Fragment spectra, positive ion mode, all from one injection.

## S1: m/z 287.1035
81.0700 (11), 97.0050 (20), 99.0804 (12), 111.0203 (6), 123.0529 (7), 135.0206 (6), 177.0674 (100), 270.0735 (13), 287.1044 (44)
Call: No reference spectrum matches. Candidate ion formulas, none certain: C13H20O5P+ (62% of fragment height). Small ions: 99.0804 C6H11O+, 81.0700 C6H9+. Elutes at 119 s.

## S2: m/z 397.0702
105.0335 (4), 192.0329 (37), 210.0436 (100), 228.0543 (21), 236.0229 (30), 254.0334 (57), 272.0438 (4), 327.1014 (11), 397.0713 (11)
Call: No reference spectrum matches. Candidate ion formulas, none certain: C16H17N2O8S+ (79% of fragment height). Top candidate: [M+H]+ of C16H16N2O8S. If C16H17N2O8S+: assigned ions: 254.0334 C7H12NO7S+, 236.0229 C7H10NO6S+, 210.0436 C6H12NO5S+, 192.0329 C6H10NO4S+, 105.0335 C7H5O+. Elutes at 96 s.

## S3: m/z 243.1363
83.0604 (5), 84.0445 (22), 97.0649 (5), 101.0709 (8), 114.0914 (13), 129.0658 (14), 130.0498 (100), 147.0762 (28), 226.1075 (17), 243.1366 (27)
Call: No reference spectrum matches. Formula: undetermined. Small ions: 97.0649 C6H9O+. Elutes at 100 s.

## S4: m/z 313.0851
130.0498 (6, C5H8NO3+ (C8H9NO2S lost)), 140.0163 (31, C6H6NOS+ (C7H11NO4 lost)), 162.0219 (4, C5H8NO3S+ (C8H9NO2 lost)), 166.0320 (44, C8H8NOS+ (C5H9NO4 lost)), 182.0268 (26, C8H8NO2S+ (C5H9NO3 lost)), 194.0266 (6, C9H8NO2S+ (C4H9NO3 lost)), 208.0425 (100, C10H10NO2S+ (C3H7NO3 lost)), 225.0691 (8, C10H13N2O2S+ (C3H4O3 lost)), 271.0745 (12, C11H15N2O4S+ (C2H2O lost)), 295.0762 (4)
Call: [M+H]+ of C13H16N2O5S, probably Acetaminophen mercapturate, CC(=O)Nc1ccc(O)c(SCC(NC(C)=O)C(=O)O)c1. Elutes at 82 s.
Structure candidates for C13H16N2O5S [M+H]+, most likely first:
- Acetaminophen mercapturate, CC(=O)Nc1ccc(O)c(SCC(NC(C)=O)C(=O)O)c1: 0.75
- not listed: 0.25

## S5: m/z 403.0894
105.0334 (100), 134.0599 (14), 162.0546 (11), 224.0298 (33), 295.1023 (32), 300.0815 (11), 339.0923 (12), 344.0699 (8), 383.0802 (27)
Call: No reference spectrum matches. Candidate ion formulas, none certain: C12H20N4NaO8S+ (79% of fragment height). Elutes at 92 s.

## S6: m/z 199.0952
93.0698 (23, C7H9+ (C3H6O4 lost)), 95.0490 (46, C6H7O+ (C4H8O3 lost)), 121.0648 (20, C8H9O+ (C2H6O3 lost)), 135.0804 (14, C9H11O+ (CH2O2 + H2O lost)), 137.1325 (64), 139.0751 (13, C8H11O2+ (C2H4O2 lost)), 140.0467 (17, C7H8O3+•), 140.1069 (55), 153.0909 (19, C9H13O2+ (CH2O2 lost)), 157.1333 (23), 166.0626 (13, C9H10O3+•), 181.0855 (100, C10H13O3+ (H2O lost)), 182.1540 (18), 199.0946 (21, precursor)
Call: Ion C10H15O4+, likely [M+H]+ of C10H14O4; structure open. Elutes at 70 s.

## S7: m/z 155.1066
81.0699 (14, C6H9+ (C3H6O2 lost)), 85.0649 (15, C5H9O+ (C4H6O lost)), 90.9478 (11), 95.0491 (30, C6H7O+ (C3H8O lost)), 95.0854 (40, C7H11+ (C2H4O2 lost)), 97.0648 (84, C6H9O+ (C3H6O lost)), 99.0440 (56, C5H7O2+ (C4H8 lost)), 109.0648 (26, C7H9O+ (C2H6O lost)), 109.1011 (15, C8H13+ (CH2O2 lost)), 111.0440 (32, C6H7O2+ (C3H8 lost)), 113.9636 (72), 131.9742 (33), 137.0959 (21, C9H13O+ (H2O lost)), 155.1066 (100, precursor)
Call: Ion C9H15O2+, likely [M+H]+ of C9H14O2; structure open. Elutes at 67 s.

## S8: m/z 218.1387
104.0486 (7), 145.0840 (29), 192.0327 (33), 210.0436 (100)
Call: Composition C10H20NO4+; not identified further. This scan alone may not settle the call. Some main peaks are unassigned, so the spectrum may be mixed. Elutes at 104 s.

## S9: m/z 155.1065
81.0700 (15, C6H9+ (C3H6O2 lost)), 85.0649 (12, C5H9O+ (C4H6O lost)), 95.0490 (30, C6H7O+ (C3H8O lost)), 95.0855 (39, C7H11+ (C2H4O2 lost)), 97.0647 (70, C6H9O+ (C3H6O lost)), 99.0439 (48, C5H7O2+ (C4H8 lost)), 109.0647 (31, C7H9O+ (C2H6O lost)), 109.1011 (15, C8H13+ (CH2O2 lost)), 111.0805 (14, C7H11O+ (C2H4O lost)), 113.9636 (51), 131.9741 (24), 137.0957 (21, C9H13O+ (H2O lost)), 140.0469 (13), 155.1066 (100, precursor)
Call: Ion C9H15O2+, likely [M+H]+ of C9H14O2; structure open. Elutes at 56 s.

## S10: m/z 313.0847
108.0444 (5, C6H6NO+), 130.0500 (6, C5H8NO3+ (C8H9NO2S lost)), 140.0164 (32, C6H6NOS+ (C7H11NO4 lost)), 151.0390 (5, C8H7O3+ (C5H10N2O2S lost)), 162.0221 (4, C5H8NO3S+ (C8H9NO2 lost)), 166.0321 (44, C8H8NOS+ (C5H9NO4 lost)), 182.0270 (33, C8H8NO2S+ (C5H9NO3 lost)), 184.0421 (5, C8H10NO2S+ (C5H7NO3 lost)), 194.0271 (7, C9H8NO2S+ (C4H9NO3 lost)), 208.0426 (100, C10H10NO2S+ (C3H7NO3 lost)), 225.0695 (4, C10H13N2O2S+ (C3H4O3 lost)), 271.0751 (10, C11H15N2O4S+ (C2H2O lost))
Call: [M+H]+ of C13H16N2O5S, probably Acetaminophen mercapturate, CC(=O)Nc1ccc(O)c(SCC(NC(C)=O)C(=O)O)c1. Class: Carboxylic acids and derivatives. Elutes at 88 s.
Structure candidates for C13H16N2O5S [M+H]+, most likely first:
- Acetaminophen mercapturate, CC(=O)Nc1ccc(O)c(SCC(NC(C)=O)C(=O)O)c1: 0.75
- not listed: 0.25

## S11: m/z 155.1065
81.0699 (11, C6H9+ (C3H6O2 lost)), 85.0649 (12, C5H9O+ (C4H6O lost)), 93.0698 (12, C7H9+ (C2H6O2 lost)), 95.0491 (18, C6H7O+ (C3H8O lost)), 95.0854 (30, C7H11+ (C2H4O2 lost)), 97.0648 (71, C6H9O+ (C3H6O lost)), 99.0440 (100, C5H7O2+ (C4H8 lost)), 109.0647 (21, C7H9O+ (C2H6O lost)), 109.1011 (14, C8H13+ (CH2O2 lost)), 111.0439 (15, C6H7O2+ (C3H8 lost)), 113.9636 (59), 131.9742 (28), 137.0960 (21, C9H13O+ (H2O lost)), 155.1066 (84, precursor)
Call: Ion C9H15O2+, likely [M+H]+ of C9H14O2; structure open. Elutes at 78 s.

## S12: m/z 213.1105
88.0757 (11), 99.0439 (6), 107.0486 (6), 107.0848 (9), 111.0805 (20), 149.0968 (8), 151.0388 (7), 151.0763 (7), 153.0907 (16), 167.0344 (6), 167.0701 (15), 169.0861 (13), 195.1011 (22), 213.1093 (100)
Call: Ion formula probably C9H18NaO4+. This scan alone may not settle the call. Elutes at 74 s.

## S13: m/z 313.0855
130.0496 (5, C5H8NO3+ (C8H9NO2S lost)), 140.0164 (26, C6H6NOS+ (C7H11NO4 lost)), 166.0321 (47, C8H8NOS+ (C5H9NO4 lost)), 182.0269 (26, C8H8NO2S+ (C5H9NO3 lost)), 184.0423 (5, C8H10NO2S+ (C5H7NO3 lost)), 194.0270 (6, C9H8NO2S+ (C4H9NO3 lost)), 208.0426 (100, C10H10NO2S+ (C3H7NO3 lost)), 225.0690 (9, C10H13N2O2S+ (C3H4O3 lost)), 253.0639 (4, C11H13N2O3S+ (C2H4O2 lost)), 254.0489 (4, C11H12NO4S+ (C2H5NO lost)), 271.0746 (17, C11H15N2O4S+ (C2H2O lost)), 295.0747 (5, C13H15N2O4S+ (H2O lost)), 313.0857 (4, precursor)
Call: [M+H]+ of C13H16N2O5S, probably Acetaminophen mercapturate, CC(=O)Nc1ccc(O)c(SCC(NC(C)=O)C(=O)O)c1. Elutes at 93 s.
Structure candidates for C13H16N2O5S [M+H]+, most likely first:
- Acetaminophen mercapturate, CC(=O)Nc1ccc(O)c(SCC(NC(C)=O)C(=O)O)c1: 0.75
- not listed: 0.25

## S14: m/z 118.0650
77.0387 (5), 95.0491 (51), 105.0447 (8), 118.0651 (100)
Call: Ion formula probably C8H8N+. Elutes at 95 s.

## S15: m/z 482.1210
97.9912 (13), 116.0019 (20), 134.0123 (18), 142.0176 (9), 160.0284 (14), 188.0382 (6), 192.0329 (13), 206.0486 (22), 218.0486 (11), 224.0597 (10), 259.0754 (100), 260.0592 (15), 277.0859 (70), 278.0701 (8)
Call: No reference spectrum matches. Candidate ion formulas, none certain: C21H25NO10P+ (100% of fragment height). If C21H25NO10P+: fragments: 277.0859 C18H13O3+, 259.0754 C18H11O2+. Elutes at 99 s.

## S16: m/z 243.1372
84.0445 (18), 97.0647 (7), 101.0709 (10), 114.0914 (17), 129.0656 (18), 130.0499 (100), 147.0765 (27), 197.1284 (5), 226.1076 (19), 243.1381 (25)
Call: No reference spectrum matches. Formula: undetermined. Small ions: 97.0647 C6H9O+. Elutes at 106 s.

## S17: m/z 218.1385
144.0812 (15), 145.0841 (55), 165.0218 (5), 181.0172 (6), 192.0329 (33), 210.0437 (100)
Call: Composition C10H20NO4+; not identified further. This scan alone may not settle the call. Some main peaks are unassigned, so the spectrum may be mixed. Elutes at 97 s.

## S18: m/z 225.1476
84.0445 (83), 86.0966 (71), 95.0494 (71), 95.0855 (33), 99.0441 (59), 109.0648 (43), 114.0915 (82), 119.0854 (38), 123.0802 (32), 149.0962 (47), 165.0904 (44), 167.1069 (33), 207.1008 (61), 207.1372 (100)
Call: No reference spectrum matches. Formula: undetermined. Neutral losses: H2O to 207.1372. Small ions: 167.1069 C10H15O2+, 149.0962 C10H13O+, 123.0802 C8H11O+, 119.0854 C9H11+, 109.0648 C7H9O+, 99.0441 C5H7O2+, 95.0855 C7H11+, 95.0494 C6H7O+, 86.0966 C5H12N+. Elutes at 118 s.

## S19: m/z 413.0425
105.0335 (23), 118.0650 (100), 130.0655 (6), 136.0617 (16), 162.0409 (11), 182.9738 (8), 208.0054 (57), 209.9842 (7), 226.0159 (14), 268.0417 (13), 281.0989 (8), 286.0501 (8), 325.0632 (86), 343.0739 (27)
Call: Likely iron adduct ion: FeC18H17N2O6+. Elutes at 92 s.

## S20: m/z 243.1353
83.0603 (7, C4H7N2+ (C7H12O4 lost)), 84.0445 (26, C4H6NO+ (C7H13NO3 lost)), 114.0913 (13, C6H12NO+ (C5H7NO3 lost)), 129.0658 (15, C5H9N2O2+ (C6H10O2 lost)), 130.0498 (100, C5H8NO3+ (C6H11NO lost)), 147.0763 (16, C5H11N2O3+ (C6H8O lost)), 197.1281 (4, C10H17N2O2+ (CH2O2 lost))
Call: Ion C11H19N2O4+, likely [M+H]+ of C11H18N2O4; structure open. Elutes at 114 s.

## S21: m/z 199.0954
91.0541 (14, C7H7+ (C3H8O4 lost)), 93.0698 (22, C7H9+ (C3H6O4 lost)), 95.0491 (54, C6H7O+ (C4H8O3 lost)), 121.0647 (35, C8H9O+ (C2H6O3 lost)), 135.0805 (19, C9H11O+ (CH2O2 + H2O lost)), 137.1324 (41), 140.0466 (15, C7H8O3+•), 140.1069 (29), 153.0907 (25, C9H13O2+ (CH2O2 lost)), 153.1383 (24), 166.0620 (14, C9H10O3+•), 181.0856 (100, C10H13O3+ (H2O lost)), 182.1535 (15), 199.0949 (28, precursor)
Call: Ion C10H15O4+, likely [M+H]+ of C10H14O4; structure open. Elutes at 65 s.

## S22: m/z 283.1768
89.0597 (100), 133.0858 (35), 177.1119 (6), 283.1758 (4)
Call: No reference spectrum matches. Formula: undetermined. Small ions: 133.0858 C6H13O3+, 89.0597 C4H9O2+. Elutes at 92 s.

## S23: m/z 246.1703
85.0285 (100, C4H5O2+ (C8H19NO2 lost)), 94.0157 (4), 95.0863 (6, C7H11+ (C5H13NO4 lost)), 114.0657 (5), 159.0635 (7), 187.0960 (16, C9H15O4+ (C3H9N lost)), 246.1702 (46, precursor)
Call: Ion formula probably C12H24NO4+. Elutes at 121 s.

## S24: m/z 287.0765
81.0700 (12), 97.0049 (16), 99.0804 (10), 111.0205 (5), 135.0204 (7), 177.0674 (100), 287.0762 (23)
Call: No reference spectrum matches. Formula: undetermined. Small ions: 99.0804 C6H11O+, 81.0700 C6H9+. Elutes at 121 s.

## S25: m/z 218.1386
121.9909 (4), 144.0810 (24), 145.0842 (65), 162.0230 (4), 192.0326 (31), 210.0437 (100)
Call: Composition C10H20NO4+; not identified further. This scan alone may not settle the call. Some main peaks are unassigned, so the spectrum may be mixed. Elutes at 91 s.

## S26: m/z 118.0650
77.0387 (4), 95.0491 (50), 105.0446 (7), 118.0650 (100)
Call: Ion formula probably C8H8N+. Elutes at 90 s.

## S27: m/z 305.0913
81.0700 (5, C6H9+), 97.0049 (100, CH6O3P+), 99.0803 (11, C6H11O+), 111.0205 (90, C2H8O3P+ (C7H15O4P lost)), 177.0673 (4, C7H14O3P+ (C2H9O4P lost)), 191.0828 (5, C8H16O3P+ (CH7O4P lost)), 195.0779 (36, C7H16O4P+ (C2H7O3P lost)), 209.0938 (18, C8H18O4P+ (CH5O3P lost)), 305.0905 (16, precursor)
Call: Ion formula probably C9H23O7P2+. Elutes at 61 s.

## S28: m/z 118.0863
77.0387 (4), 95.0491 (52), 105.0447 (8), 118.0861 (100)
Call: Ion formula probably C5H12NO2+. Elutes at 88 s.

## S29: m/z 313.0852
130.0498 (5, C5H8NO3+ (C8H9NO2S lost)), 140.0164 (35, C6H6NOS+ (C7H11NO4 lost)), 162.0218 (5, C5H8NO3S+ (C8H9NO2 lost)), 166.0320 (51, C8H8NOS+ (C5H9NO4 lost)), 182.0268 (26, C8H8NO2S+ (C5H9NO3 lost)), 184.0425 (4, C8H10NO2S+ (C5H7NO3 lost)), 194.0271 (6, C9H8NO2S+ (C4H9NO3 lost)), 208.0426 (100, C10H10NO2S+ (C3H7NO3 lost)), 225.0691 (5, C10H13N2O2S+ (C3H4O3 lost)), 271.0748 (12, C11H15N2O4S+ (C2H2O lost)), 313.0862 (4, precursor)
Call: [M+H]+ of C13H16N2O5S, probably Acetaminophen mercapturate, CC(=O)Nc1ccc(O)c(SCC(NC(C)=O)C(=O)O)c1. Elutes at 99 s.
Structure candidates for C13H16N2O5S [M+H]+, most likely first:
- Acetaminophen mercapturate, CC(=O)Nc1ccc(O)c(SCC(NC(C)=O)C(=O)O)c1: 0.75
- not listed: 0.25

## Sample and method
Study organism: Homo sapiens
Instrument: Q Exactive
Study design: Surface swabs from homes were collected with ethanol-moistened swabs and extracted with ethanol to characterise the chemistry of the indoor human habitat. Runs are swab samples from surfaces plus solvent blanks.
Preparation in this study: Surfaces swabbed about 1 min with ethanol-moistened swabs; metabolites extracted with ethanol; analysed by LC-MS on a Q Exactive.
Setting: house
Material: surface swab
Extract: ethanol
Study: Homechem LCMS data
MassIVE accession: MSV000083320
